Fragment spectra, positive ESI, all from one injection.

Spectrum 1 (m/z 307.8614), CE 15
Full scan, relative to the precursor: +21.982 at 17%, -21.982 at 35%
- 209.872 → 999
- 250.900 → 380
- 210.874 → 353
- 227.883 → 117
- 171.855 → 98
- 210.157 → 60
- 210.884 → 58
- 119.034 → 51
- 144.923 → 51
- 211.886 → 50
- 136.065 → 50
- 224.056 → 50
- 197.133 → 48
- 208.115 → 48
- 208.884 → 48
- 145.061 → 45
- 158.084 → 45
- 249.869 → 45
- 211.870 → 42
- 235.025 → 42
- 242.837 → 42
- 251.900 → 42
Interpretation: Likely inorganic or metal-containing ion. RT 1031 s.

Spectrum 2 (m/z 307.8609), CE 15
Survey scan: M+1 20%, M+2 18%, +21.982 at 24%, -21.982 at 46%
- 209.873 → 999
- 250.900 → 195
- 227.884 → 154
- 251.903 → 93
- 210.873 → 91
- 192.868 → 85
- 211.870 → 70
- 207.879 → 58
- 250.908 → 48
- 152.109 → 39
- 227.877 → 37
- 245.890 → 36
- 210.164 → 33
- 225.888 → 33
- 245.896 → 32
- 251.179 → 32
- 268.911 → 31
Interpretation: Likely inorganic or metal-containing ion. RT 985 s.

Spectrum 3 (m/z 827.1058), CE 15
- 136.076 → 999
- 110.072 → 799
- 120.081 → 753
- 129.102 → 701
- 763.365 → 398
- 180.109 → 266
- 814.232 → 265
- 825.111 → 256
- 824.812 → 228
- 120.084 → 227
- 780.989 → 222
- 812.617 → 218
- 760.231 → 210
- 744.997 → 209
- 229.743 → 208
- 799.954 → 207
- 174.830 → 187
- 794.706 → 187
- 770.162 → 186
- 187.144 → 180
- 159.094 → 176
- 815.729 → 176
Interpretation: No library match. No formula scored well. Small ions: 136.076 C8H10NO+, 120.081 C8H10N+. Often a marker: 136.076 (tyrosine immonium), 120.081 (phenylalanine immonium); isomers are possible. The spectrum may be mixed. RT 963 s.

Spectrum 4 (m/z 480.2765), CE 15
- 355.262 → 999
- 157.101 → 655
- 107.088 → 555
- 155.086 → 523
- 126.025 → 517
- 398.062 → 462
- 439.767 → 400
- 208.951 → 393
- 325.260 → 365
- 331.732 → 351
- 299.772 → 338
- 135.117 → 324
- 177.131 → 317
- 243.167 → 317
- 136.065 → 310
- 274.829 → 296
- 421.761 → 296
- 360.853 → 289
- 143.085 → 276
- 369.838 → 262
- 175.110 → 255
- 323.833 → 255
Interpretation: Best ion formula, uncertain: C26H42NO5S+. Some main peaks are unassigned, so the spectrum may be mixed. The spectrum may be mixed. RT 1047 s.

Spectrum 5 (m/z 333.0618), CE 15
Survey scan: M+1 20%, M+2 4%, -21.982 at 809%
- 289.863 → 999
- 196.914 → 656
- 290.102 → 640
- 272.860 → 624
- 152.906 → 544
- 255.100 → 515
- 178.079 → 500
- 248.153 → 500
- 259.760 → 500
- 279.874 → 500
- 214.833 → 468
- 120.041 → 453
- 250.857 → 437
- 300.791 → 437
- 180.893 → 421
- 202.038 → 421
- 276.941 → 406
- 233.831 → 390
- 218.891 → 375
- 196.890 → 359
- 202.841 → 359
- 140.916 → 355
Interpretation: Best ion formula, uncertain: C12H14N4NaO4S+. Another ion of the same compound would help confirm this. Some main peaks are unassigned, so the spectrum may be mixed. RT 1045 s.

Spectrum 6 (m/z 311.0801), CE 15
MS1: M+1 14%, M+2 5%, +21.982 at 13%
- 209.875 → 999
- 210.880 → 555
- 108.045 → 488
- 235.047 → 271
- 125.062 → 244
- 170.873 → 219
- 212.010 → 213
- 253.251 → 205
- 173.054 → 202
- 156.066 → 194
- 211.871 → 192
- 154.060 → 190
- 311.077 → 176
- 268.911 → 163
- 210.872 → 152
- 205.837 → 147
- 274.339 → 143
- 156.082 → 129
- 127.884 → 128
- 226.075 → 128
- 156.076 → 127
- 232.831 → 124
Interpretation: Best ion formula, uncertain: C12H15N4O4S+. A better scan would help confirm this. Some main peaks are unassigned, so the spectrum may be mixed. RT 1072 s.

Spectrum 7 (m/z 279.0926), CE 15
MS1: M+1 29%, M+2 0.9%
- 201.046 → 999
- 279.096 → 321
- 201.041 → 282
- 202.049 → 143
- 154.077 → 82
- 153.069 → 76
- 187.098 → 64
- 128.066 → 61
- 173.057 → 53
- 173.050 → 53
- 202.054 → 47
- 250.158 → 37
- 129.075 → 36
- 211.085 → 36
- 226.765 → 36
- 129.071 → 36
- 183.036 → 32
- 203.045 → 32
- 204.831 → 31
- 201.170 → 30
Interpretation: Tentatively Triphenylphosphine oxide, O=P(c1ccccc1)(c1ccccc1)c1ccccc1 or a related isomer (C18H15OP, [M+H]+). A better scan would help confirm this. RT 1073 s.
Peak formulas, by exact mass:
m/z 201.046 C12H10OP+ (C6H6 lost)
m/z 279.096 C18H16OP+ (precursor)

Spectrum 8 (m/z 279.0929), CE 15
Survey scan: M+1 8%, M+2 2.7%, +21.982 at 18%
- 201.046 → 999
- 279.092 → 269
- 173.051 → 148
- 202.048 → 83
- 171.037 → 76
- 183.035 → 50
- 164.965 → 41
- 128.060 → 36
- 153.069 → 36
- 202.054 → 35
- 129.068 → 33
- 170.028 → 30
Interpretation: [M+H]+ of C18H15OP; best candidate, uncertain: Triphenylphosphine oxide, O=P(c1ccccc1)(c1ccccc1)c1ccccc1. A better scan would help confirm this. RT 975 s.
Peak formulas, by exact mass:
m/z 201.046 C12H10OP+ (C6H6 lost)
m/z 279.092 C18H16OP+ (precursor)
Structure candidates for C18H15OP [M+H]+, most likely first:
Triphenylphosphine oxide, O=P(c1ccccc1)(c1ccccc1)c1ccccc1 (0.54)
something else (0.46)

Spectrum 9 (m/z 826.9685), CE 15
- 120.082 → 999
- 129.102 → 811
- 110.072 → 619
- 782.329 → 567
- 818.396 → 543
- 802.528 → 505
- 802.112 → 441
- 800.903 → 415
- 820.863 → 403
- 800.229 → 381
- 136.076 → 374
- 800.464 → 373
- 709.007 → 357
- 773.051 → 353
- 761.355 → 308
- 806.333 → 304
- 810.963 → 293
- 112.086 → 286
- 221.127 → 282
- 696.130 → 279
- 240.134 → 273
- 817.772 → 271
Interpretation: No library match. No formula scored well. Small ions: 129.102 C6H13N2O+, 120.082 C8H10N+, 112.086 C5H10N3+. Often a marker: 120.082 (phenylalanine immonium); isomers are possible. The spectrum may be mixed. RT 968 s.

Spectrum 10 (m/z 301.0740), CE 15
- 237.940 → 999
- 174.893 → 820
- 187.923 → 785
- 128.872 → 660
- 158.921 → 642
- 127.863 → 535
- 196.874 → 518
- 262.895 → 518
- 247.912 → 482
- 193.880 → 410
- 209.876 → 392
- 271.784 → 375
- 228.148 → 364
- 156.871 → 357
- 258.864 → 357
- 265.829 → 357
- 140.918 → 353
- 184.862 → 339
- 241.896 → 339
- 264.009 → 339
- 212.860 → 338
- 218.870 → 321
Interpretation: Ion formula C18H15NaOP+; adduct and structure open. Another ion of the same compound would help confirm this. Some main peaks are unassigned, so the spectrum may be mixed. The spectrum may be mixed. RT 1026 s.

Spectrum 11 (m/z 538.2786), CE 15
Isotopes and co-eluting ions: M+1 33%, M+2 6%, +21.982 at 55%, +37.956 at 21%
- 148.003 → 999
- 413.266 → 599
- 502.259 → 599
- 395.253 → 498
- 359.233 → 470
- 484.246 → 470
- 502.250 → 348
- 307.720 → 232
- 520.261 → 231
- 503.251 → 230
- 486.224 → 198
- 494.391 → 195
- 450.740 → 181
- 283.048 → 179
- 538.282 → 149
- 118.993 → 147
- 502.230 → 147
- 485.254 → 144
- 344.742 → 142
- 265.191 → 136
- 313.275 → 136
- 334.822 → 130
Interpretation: Tentatively Taurocholic acid, CC(CCC(=O)NCCS(=O)(=O)O)C1CCC2C3C(O)CC4CC(O)CCC4(C)C3CC(O)C12C or a related isomer (C26H45NO7S, [M+Na]+). RT 981 s.

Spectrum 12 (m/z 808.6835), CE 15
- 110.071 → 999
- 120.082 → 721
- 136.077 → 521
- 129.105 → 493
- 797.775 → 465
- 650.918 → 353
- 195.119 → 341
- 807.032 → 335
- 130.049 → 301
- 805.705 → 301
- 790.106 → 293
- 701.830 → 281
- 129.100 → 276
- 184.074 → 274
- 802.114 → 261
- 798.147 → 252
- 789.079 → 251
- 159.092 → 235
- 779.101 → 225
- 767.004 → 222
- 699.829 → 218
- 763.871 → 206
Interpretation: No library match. No formula scored well. Small ions: 159.092 C10H11N2+, 110.071 C5H8N3+. Often a marker: 159.092 (tryptophan immonium), 110.071 (histidine immonium); isomers are possible. The spectrum may be mixed. RT 965 s.

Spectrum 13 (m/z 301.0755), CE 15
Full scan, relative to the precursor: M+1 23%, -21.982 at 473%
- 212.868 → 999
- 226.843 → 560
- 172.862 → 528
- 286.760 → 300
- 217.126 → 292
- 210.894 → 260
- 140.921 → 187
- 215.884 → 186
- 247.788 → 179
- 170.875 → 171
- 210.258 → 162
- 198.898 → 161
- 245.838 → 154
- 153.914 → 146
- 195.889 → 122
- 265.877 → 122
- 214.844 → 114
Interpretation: Best ion formula, uncertain: C18H15NaOP+. Another ion of the same compound would help confirm this. Some main peaks are unassigned, so the spectrum may be mixed. RT 1055 s.

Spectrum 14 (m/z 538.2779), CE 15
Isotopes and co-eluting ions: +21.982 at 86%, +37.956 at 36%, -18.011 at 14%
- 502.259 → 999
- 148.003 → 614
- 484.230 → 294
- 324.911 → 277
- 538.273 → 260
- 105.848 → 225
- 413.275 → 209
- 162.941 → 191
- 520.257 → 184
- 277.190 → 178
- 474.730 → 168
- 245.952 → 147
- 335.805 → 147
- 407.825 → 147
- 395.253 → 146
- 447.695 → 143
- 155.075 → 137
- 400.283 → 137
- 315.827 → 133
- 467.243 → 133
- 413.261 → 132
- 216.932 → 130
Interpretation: Best ion formula, uncertain: C26H45NNaO7S+. RT 1092 s.

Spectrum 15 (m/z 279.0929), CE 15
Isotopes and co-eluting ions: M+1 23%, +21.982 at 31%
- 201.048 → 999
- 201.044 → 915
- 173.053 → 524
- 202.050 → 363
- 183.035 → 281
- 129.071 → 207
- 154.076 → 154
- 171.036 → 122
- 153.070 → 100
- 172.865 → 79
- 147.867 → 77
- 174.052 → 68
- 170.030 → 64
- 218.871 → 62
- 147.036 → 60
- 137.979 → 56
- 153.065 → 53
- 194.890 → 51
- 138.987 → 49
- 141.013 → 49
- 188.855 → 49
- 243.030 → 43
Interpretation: Ion formula C18H16OP+; adduct and structure open. A better scan would help confirm this. Some main peaks are unassigned, so the spectrum may be mixed. RT 1023 s.

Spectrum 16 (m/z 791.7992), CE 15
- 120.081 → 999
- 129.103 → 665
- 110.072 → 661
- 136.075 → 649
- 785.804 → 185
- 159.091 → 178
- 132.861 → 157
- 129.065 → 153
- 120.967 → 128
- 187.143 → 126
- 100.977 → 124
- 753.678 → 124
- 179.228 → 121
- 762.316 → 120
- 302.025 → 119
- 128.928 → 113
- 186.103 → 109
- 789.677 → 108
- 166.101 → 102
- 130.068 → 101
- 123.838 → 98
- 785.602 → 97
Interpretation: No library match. No formula scored well. Small ions: 129.103 C6H13N2O+, 120.081 C8H10N+. Often a marker: 120.081 (phenylalanine immonium); isomers are possible. The spectrum may be mixed. RT 959 s.

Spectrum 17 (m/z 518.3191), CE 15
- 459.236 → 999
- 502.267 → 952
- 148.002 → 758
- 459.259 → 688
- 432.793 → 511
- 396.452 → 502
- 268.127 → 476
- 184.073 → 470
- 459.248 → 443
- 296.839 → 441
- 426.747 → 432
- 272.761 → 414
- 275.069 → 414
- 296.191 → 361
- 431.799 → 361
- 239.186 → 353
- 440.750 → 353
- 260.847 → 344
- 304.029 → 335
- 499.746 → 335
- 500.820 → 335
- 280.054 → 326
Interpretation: Best ion formula, uncertain: C24H50NNaO7P+. A better scan would help confirm this. Some main peaks are unassigned, so the spectrum may be mixed. The spectrum may be mixed. RT 999 s.

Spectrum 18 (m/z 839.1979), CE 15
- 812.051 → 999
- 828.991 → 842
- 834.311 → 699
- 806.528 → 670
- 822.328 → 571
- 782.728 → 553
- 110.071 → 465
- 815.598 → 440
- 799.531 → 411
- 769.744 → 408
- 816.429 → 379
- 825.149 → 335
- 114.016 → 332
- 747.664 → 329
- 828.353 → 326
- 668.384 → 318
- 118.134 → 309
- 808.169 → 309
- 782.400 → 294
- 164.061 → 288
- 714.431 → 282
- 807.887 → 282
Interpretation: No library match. No formula scored well. Small ions: 118.134 C5H16N3+, 110.071 C5H8N3+. Often a marker: 110.071 (histidine immonium); isomers are possible. The spectrum may be mixed. RT 971 s.

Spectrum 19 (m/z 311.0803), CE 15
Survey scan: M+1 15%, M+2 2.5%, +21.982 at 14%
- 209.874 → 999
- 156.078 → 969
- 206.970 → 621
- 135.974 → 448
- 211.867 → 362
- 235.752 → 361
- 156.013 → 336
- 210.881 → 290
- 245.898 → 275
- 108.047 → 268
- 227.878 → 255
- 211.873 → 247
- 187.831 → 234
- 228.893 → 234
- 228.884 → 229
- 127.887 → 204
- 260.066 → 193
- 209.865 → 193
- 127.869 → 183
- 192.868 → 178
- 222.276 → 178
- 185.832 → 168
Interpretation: Best ion formula, uncertain: C12H15N4O4S+. Some main peaks are unassigned, so the spectrum may be mixed. RT 1016 s.

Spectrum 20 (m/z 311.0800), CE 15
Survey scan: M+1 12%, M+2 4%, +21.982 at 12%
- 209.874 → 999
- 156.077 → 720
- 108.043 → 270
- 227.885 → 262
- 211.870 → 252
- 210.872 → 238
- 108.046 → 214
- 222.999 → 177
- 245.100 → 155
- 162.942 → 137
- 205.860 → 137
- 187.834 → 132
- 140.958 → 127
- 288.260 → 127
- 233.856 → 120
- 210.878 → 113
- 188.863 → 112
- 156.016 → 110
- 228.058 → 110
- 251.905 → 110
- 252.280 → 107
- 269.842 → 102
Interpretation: Best ion formula, uncertain: C12H15N4O4S+. Some main peaks are unassigned, so the spectrum may be mixed. RT 1044 s.

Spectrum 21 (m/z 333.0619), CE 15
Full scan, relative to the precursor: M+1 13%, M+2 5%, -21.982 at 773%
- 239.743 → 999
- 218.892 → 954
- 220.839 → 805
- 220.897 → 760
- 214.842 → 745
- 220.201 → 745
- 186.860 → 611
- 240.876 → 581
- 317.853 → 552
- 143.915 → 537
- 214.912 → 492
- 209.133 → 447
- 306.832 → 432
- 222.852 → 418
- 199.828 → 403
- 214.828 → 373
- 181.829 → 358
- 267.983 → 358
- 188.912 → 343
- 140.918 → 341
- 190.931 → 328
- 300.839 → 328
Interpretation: Best ion formula, uncertain: C12H14N4NaO4S+. Another ion of the same compound would help confirm this. Some main peaks are unassigned, so the spectrum may be mixed. RT 1073 s.

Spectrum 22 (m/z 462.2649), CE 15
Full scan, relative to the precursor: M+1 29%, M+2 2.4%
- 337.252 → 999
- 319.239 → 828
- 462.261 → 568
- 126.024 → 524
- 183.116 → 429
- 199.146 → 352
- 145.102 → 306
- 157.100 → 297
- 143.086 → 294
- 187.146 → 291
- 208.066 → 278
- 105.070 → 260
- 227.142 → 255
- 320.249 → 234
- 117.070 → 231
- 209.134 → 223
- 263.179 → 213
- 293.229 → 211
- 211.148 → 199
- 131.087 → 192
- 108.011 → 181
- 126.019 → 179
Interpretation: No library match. No formula scored well. Small ions: 145.102 C11H13+, 143.086 C11H11+, 126.019 C5H4NO3+, 117.070 C9H9+, 105.070 C8H9+. RT 972 s.

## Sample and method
Acquired on: Waters SYNAPT G2-S
